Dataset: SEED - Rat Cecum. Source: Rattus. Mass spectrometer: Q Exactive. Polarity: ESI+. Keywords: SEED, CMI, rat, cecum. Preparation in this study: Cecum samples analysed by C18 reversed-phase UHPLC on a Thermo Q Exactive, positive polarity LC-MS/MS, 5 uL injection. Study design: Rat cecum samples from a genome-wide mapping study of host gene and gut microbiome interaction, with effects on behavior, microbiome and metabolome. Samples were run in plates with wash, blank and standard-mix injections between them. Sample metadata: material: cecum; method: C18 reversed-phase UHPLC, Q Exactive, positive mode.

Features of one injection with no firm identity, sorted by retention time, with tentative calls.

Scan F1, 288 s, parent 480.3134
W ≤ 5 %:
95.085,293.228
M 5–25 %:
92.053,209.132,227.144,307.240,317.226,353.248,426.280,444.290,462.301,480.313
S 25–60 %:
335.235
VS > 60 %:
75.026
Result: Tentatively CSCCNC(=O)CCC(C)C1CCC2C3C(=O)CC4CC(O)CCC4(C)C3CC(O)C12C or a related isomer (C27H45NO4S, [M+H]+). Class: Steroids and steroid derivatives. (p = 0.53).
Peak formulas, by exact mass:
- 75.026 = C3H7S+
- 92.053 = C3H10NS+
- 95.085 = C7H11+
- 209.132 = C16H17+
- 227.144 = C16H19O+
- 317.226 = C24H29+
- 353.248 = C24H33O2+
- 462.301 = C27H44NO3S+ (loss of H2O)
- 480.313 = precursor
Structure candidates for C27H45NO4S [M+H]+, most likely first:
- CSCCNC(=O)CCC(C)C1CCC2C3C(=O)CC4CC(O)CCC4(C)C3CC(O)C12C (0.32)
- not listed (0.68)

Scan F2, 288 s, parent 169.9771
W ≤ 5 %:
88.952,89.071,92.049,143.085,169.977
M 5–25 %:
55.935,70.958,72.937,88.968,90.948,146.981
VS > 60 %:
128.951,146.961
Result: Likely inorganic or metal-containing ion. (p = 0.80)

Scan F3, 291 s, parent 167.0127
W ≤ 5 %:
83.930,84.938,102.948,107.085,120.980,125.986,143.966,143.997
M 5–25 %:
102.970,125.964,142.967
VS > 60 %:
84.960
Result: Likely inorganic or metal-containing ion. (p = 0.80)

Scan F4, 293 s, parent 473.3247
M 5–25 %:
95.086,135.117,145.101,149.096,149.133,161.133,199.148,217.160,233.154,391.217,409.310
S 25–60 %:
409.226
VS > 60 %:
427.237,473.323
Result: Ion formula C29H45O5+; adduct and structure open. This scan alone may not settle the call.

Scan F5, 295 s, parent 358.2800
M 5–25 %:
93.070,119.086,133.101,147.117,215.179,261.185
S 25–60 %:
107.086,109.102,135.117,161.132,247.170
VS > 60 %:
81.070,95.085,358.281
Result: Low-mass fragments fit 147.117 C11H15+, 135.117 C10H15+, 133.101 C10H13+, 109.102 C8H13+, 107.086 C8H11+, 95.085 C7H11+, 93.070 C7H9+, 81.070 C6H9+. No formula scored well. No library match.

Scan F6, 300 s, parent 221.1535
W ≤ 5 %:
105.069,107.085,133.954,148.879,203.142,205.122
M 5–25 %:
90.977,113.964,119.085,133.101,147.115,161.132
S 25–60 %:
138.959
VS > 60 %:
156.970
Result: Tentative composition C14H21O2+. Some main peaks are unassigned, so the spectrum may be mixed.

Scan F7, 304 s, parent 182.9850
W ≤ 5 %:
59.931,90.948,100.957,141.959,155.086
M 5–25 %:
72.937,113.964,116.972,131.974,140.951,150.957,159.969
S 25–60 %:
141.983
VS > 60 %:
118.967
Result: Likely inorganic or metal-containing ion. (p = 0.80)

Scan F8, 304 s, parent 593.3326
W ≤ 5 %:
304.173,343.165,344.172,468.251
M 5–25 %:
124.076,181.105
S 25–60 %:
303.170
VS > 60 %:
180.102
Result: Tentatively Urobilinogen, CCC1=C(C)C(Cc2[nH]c(Cc3[nH]c(CC4NC(=O)C(C)=C4CC)c(C)c3CCC(=O)O)c(CCC(=O)O)c2C)NC1=O (C33H44N4O6, [M+H]+). Class: Tetrapyrroles and derivatives. (p = 0.65).
Peak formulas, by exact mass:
- 124.076 = C7H10NO+
- 180.102 = C10H14NO2+
- 303.170 = C17H23N2O3+
Structure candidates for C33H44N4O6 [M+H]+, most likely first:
- Urobilinogen, CCC1=C(C)C(Cc2[nH]c(Cc3[nH]c(CC4NC(=O)C(C)=C4CC)c(C)c3CCC(=O)O)c(CCC(=O)O)c2C)NC1=O (0.65)
- CCC1=C(C)C(Cc2[nH]c(Cc3[nH]c(CC4NC(=O)C(CC)=C4C)c(C)c3CCC(=O)O)c(CCC(=O)O)c2C)NC1=O (0.06)
- not listed (0.29)

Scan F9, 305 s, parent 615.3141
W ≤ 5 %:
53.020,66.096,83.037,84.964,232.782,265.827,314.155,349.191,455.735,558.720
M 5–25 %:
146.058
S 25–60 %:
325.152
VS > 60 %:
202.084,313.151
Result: [M+Na]+ of C33H44N4O6, probably Urobilinogen, CCC1=C(C)C(Cc2[nH]c(Cc3[nH]c(CC4NC(=O)C(C)=C4CC)c(C)c3CCC(=O)O)c(CCC(=O)O)c2C)NC1=O. (p = 0.73).
Peak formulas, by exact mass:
- 146.058 = C7H9NNaO+
- 202.084 = C10H13NNaO2+
Structure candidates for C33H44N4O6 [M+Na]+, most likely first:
- Urobilinogen, CCC1=C(C)C(Cc2[nH]c(Cc3[nH]c(CC4NC(=O)C(C)=C4CC)c(C)c3CCC(=O)O)c(CCC(=O)O)c2C)NC1=O (0.73)
- CCC1=C(C)C(Cc2[nH]c(Cc3[nH]c(CC4NC(=O)C(CC)=C4C)c(C)c3CCC(=O)O)c(CCC(=O)O)c2C)NC1=O (0.08)
- not listed (0.19)

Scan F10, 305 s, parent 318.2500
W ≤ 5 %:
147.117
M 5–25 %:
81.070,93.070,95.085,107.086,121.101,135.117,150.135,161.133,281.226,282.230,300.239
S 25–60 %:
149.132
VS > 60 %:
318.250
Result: Tentative composition C21H33O2+. What was isolated is the M+1 isotope of that ion. (p = 0.71)

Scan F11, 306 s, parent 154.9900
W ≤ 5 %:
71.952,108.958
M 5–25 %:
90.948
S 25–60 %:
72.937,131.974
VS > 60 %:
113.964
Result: Likely inorganic or metal-containing ion. (p = 0.80)

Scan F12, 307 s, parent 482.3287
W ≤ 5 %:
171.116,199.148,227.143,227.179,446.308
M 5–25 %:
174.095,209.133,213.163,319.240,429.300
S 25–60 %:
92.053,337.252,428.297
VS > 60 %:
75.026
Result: Tentatively CSCCNC(=O)CCC(C)C1CCC2C3C(O)CC4CC(O)CCC4(C)C3CC(O)C12C (C27H47NO4S, [M+H]+). (p = 0.53).
Peak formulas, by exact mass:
- 75.026 = C3H7S+
- 92.053 = C3H10NS+
- 174.095 = C8H16NOS+
- 209.133 = C16H17+
- 213.163 = C16H21+
- 227.143 = C16H19O+
- 337.252 = C24H33O+
- 428.297 = C27H42NOS+ (loss of 3 H2O)
- 446.308 = C27H44NO2S+ (loss of 2 H2O)
Structure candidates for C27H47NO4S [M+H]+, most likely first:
- CSCCNC(=O)CCC(C)C1CCC2C3C(O)CC4CC(O)CCC4(C)C3CC(O)C12C (0.53)
- CSCCNC(=O)CCC(C)C1CCC2C3C(O)C(O)C4CC(O)CCC4(C)C3CCC12C (0.23)
- not listed (0.24)

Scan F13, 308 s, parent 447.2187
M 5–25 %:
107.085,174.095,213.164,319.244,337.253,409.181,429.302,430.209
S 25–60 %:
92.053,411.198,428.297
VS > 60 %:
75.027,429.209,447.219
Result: Neutral losses: H2O to 429.209, 2 H2O to 411.198. Low-mass fragments fit 107.085 C8H11+. No formula scored well. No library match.

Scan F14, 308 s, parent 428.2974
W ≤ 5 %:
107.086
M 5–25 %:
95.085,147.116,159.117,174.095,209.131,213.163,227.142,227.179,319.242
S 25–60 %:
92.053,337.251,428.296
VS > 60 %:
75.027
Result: Tentative composition C27H42NOS+. (p = 0.51).
Peak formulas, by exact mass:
- 75.027 = C3H7S+
- 92.053 = C3H10NS+
- 95.085 = C7H11+
- 107.086 = C8H11+
- 147.116 = C11H15+
- 159.117 = C12H15+
- 174.095 = C8H16NOS+
- 213.163 = C16H21+
- 227.142 = C16H19O+
- 227.179 = C17H23+
- 319.242 = C24H31+
- 428.296 = precursor
Structure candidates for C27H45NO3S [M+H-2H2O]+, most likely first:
- CSCCNC(=O)CCC(C)C1CCC2C3C=CC4CC(O)CCC4(C)C3CC(O)C12C (in silico) (0.19)
- not listed (0.81)

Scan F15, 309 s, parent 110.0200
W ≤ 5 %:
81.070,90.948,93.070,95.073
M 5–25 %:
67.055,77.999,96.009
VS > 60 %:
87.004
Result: Likely magnesium adduct ion: MgC2H4N3O+. This scan alone may not settle the call. (p = 0.90)

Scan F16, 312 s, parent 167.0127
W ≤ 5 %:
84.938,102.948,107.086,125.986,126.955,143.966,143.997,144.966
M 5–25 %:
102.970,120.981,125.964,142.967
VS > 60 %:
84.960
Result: Likely inorganic or metal-containing ion. (p = 0.80)

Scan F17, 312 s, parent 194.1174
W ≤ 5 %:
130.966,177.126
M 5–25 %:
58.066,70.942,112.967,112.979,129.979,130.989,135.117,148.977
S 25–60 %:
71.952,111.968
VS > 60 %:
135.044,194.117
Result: C11H16NO2+; most likely C11H16NO2 as [M]+. No structure assigned.

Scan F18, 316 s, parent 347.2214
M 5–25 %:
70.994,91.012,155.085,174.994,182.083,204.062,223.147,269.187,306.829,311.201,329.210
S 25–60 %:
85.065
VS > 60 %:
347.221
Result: Ion formula C21H31O4+; adduct and structure open. This scan alone may not settle the call. (p = 0.92).
Peak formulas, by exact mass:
- 85.065 = C5H9O+
- 155.085 = C12H11+
- 311.201 = C21H27O2+ (loss of 2 H2O)
- 329.210 = C21H29O3+ (loss of H2O)
- 347.221 = precursor
Structure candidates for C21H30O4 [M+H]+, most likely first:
- COC(=O)C1=CC23CC(C)CCC2C2(C)CCC(C(C)C)C(=O)C12O3 (0.09)
- CC(=O)C1CCC2C3C(CCC12C)C1(C)CCC(=O)C=C1CC3(O)O (0.03)
- 2-[2-(3-methylbut-2-enyl)-3-(oxan-2-yloxy)phenoxy]oxane, CC(C)=CCc1c(OC2CCCCO2)cccc1OC1CCCCO1 (0.03)
- not listed (0.85)

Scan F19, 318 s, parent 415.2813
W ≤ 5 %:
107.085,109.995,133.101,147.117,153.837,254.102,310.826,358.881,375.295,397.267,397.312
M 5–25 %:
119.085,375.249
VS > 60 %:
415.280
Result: Tentative composition C24H40NaO4+. This scan alone may not settle the call.

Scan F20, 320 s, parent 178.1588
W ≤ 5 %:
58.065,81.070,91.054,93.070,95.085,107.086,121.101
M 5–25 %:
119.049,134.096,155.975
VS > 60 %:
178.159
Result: Tentative composition C12H20N+.

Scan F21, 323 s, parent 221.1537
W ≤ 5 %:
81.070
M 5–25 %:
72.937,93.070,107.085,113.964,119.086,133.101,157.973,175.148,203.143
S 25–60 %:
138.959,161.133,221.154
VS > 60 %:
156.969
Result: C14H21O2+; most likely C14H20O2 as [M+H]+. No structure assigned. Some main peaks are unassigned, so the spectrum may be mixed.

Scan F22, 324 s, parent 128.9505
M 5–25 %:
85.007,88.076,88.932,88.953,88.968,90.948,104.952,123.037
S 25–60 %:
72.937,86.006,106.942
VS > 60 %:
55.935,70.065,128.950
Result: Likely iron adduct ion: FeC2H3NO2+. (p = 0.97)

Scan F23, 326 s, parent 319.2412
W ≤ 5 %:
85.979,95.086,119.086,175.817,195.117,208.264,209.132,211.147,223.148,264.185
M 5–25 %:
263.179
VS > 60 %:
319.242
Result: Tentative composition C24H31+. (p = 0.66).
Peak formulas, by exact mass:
- 95.086 = C7H11+
- 119.086 = C9H11+
- 195.117 = C15H15+
- 209.132 = C16H17+
- 211.147 = C16H19+
- 223.148 = C17H19+ (loss of C7H12)
- 263.179 = C20H23+ (loss of C4H8)
- 319.242 = precursor

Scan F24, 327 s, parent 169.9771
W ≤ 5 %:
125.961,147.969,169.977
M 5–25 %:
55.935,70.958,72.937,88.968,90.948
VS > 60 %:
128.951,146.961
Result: Likely inorganic or metal-containing ion. (p = 0.80)

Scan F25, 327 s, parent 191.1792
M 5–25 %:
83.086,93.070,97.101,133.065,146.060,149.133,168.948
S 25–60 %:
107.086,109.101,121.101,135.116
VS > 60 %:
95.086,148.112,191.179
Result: Ion formula C14H23+; adduct and structure open. (p = 1.00).
Peak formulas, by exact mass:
- 83.086 = C6H11+
- 93.070 = C7H9+ (loss of C7H14)
- 95.086 = C7H11+ (loss of C7H12)
- 97.101 = C7H13+ (loss of C7H10)
- 107.086 = C8H11+ (loss of C6H12)
- 109.101 = C8H13+ (loss of C6H10)
- 121.101 = C9H13+ (loss of C5H10)
- 135.116 = C10H15+ (loss of C4H8)
- 149.133 = C11H17+ (loss of C3H6)
- 191.179 = precursor

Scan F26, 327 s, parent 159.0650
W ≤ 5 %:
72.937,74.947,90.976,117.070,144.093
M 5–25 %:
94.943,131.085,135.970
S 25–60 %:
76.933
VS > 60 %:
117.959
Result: Likely inorganic or metal-containing ion. (p = 0.80)

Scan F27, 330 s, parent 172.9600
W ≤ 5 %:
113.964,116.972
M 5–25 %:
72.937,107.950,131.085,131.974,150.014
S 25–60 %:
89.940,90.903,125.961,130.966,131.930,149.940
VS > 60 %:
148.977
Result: Likely inorganic or metal-containing ion. (p = 0.80)

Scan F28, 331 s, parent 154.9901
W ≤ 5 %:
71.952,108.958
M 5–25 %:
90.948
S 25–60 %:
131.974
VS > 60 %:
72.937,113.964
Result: Likely inorganic or metal-containing ion. (p = 0.80)

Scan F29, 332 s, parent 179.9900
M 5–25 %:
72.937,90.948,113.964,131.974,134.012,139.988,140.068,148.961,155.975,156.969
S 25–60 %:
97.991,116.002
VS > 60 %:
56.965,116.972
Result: Likely inorganic or metal-containing ion. (p = 0.80)
